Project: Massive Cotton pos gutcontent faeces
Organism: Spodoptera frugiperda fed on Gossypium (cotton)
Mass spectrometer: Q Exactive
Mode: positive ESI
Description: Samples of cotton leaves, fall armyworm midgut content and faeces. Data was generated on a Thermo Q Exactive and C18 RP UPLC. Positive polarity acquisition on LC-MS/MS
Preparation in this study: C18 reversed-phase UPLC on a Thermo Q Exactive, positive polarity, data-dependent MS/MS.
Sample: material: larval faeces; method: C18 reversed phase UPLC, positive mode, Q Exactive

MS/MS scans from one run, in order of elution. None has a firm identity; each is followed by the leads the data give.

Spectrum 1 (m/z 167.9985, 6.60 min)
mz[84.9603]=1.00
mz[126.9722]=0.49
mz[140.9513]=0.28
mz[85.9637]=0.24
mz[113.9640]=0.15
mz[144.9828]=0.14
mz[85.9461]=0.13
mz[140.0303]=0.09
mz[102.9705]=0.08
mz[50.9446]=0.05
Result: Reads as inorganic or metal-containing ion.

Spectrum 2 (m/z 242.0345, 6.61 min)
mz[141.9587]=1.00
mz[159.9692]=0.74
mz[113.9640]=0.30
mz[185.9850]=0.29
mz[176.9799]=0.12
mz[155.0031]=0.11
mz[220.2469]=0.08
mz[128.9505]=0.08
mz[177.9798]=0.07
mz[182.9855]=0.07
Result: Reads as inorganic or metal-containing ion.

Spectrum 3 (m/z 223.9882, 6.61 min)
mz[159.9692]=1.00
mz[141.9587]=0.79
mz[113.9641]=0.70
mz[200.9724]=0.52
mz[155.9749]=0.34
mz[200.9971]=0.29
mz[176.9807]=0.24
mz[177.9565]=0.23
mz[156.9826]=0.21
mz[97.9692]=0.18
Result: Reads as inorganic or metal-containing ion.

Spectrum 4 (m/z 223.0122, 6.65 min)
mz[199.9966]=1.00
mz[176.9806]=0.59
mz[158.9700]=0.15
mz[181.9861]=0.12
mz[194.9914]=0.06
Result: Reads as metal adduct ion.

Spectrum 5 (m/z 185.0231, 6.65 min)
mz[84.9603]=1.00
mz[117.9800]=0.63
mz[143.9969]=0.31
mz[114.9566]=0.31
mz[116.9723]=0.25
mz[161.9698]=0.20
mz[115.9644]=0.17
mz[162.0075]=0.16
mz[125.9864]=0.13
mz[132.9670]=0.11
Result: Reads as inorganic or metal-containing ion.

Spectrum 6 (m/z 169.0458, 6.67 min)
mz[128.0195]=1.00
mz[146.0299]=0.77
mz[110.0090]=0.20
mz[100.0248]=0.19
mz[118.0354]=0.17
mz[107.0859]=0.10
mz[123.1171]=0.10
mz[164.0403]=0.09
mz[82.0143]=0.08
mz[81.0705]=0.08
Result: Likely magnesium adduct ion: MgC5H9N2O3+.

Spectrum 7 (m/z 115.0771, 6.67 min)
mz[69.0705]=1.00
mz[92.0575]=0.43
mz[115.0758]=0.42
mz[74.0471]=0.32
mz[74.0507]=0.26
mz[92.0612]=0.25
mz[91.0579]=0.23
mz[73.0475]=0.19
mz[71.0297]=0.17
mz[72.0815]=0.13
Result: Tentative composition C6H11O2+. Some main peaks are unassigned, so the spectrum may be mixed.

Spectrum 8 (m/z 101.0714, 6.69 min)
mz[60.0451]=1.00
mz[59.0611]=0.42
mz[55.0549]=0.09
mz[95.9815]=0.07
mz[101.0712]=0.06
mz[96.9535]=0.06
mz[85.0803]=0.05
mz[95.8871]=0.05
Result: Tentative composition C4H9N2O+.
Peak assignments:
  101.0712: C4H9N2O+ precursor
  60.0451: C2H6NO+
  59.0611: C2H7N2+

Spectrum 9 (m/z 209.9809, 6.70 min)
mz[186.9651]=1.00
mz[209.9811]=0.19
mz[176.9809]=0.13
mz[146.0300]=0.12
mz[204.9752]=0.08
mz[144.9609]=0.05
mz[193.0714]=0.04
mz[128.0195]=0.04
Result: Reads as inorganic or metal-containing ion.

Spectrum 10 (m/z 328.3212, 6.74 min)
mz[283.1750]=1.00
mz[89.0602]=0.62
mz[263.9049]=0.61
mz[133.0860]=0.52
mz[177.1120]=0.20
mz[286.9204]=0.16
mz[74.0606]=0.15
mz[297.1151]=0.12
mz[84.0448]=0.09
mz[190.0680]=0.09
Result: Fragments with one fitting formula: 89.0602 C4H9O2+, 84.0448 C4H6NO+, 74.0606 C3H8NO+. Commonly read as 89.0602 (polyethylene glycol unit), though other structures fit.

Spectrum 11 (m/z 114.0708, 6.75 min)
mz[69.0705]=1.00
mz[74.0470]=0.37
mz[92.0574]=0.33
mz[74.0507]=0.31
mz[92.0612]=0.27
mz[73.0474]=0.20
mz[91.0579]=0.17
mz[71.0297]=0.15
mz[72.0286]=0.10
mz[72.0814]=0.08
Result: Unassigned.

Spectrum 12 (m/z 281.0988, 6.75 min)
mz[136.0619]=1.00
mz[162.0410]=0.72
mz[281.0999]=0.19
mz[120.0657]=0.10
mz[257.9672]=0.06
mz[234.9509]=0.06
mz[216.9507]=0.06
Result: Tentatively 3-hydroxy-2-(7H-purin-6-ylcarbamoylamino)butanoic acid, CC(O)C(NC(=O)Nc1ncnc2nc[nH]c12)C(=O)O (C10H12N6O4, [M+H]+).
Peak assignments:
  281.0999: C10H13N6O4+ precursor
  162.0410: C6H4N5O+
  136.0619: C5H6N5+
  120.0657: C4H10NO3+
Possible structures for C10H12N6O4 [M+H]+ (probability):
  0.65 3-hydroxy-2-(7H-purin-6-ylcarbamoylamino)butanoic acid, CC(O)C(NC(=O)Nc1ncnc2nc[nH]c12)C(=O)O
  0.35 not listed

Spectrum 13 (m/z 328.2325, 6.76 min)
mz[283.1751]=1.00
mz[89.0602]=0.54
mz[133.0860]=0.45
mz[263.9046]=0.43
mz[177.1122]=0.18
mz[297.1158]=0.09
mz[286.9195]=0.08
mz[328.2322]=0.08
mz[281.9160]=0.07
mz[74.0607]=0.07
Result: C14H34NO7+; most likely C14H30O7 as [M+NH4]+. No structure assigned. Class: Organooxygen compounds.
Peak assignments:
  328.2322: C14H34NO7+ precursor
  283.1751: C12H27O7+
  177.1122: C8H17O4+
  133.0860: C6H13O3+
  89.0602: C4H9O2+
Possible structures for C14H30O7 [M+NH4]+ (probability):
  0.46 CCOCCOCCOCCOCCOCCOCCO
  0.54 not listed

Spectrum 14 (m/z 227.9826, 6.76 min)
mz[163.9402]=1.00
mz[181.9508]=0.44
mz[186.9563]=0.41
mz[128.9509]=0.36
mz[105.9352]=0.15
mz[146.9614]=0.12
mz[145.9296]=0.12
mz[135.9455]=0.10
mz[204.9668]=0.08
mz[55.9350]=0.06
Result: Reads as inorganic or metal-containing ion.

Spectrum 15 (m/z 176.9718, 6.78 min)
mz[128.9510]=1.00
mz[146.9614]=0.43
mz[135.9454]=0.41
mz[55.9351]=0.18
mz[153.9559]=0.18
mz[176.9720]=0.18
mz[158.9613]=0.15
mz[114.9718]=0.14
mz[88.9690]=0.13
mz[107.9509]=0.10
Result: Reads as inorganic or metal-containing ion.
